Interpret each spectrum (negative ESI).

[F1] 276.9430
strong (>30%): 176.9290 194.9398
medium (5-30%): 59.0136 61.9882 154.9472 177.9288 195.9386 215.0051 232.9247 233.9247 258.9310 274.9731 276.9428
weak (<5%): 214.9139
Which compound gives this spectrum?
Likely inorganic or metal-containing ion. Confidence 0.80. Observed at 116 s. Collision energy 30.

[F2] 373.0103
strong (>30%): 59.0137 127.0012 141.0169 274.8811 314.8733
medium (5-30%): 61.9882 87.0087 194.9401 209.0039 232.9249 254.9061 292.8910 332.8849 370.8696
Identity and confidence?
Small ions: 87.0087 C3H3O3-, 59.0137 C2H3O2-. No confident formula. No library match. Observed at 116 s. Collision energy 30.

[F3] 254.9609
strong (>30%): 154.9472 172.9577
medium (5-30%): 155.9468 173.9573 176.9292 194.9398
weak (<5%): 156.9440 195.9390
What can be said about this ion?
Likely inorganic or metal-containing ion. Confidence 0.80. The spectrum may be mixed. Observed at 116 s. Collision energy 30.

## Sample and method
Source: Homo sapiens
Instrument: Thermo Q Exactive Orbitrap
Preparation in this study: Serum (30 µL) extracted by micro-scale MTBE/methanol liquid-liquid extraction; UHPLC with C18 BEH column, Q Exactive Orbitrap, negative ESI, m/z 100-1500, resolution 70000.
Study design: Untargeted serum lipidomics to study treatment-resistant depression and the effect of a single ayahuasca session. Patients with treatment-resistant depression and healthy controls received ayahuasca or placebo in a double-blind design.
Sample: clinical group: treatment-resistant depression; material: blood serum; treatment: D; sample source: Blood serum
Dataset: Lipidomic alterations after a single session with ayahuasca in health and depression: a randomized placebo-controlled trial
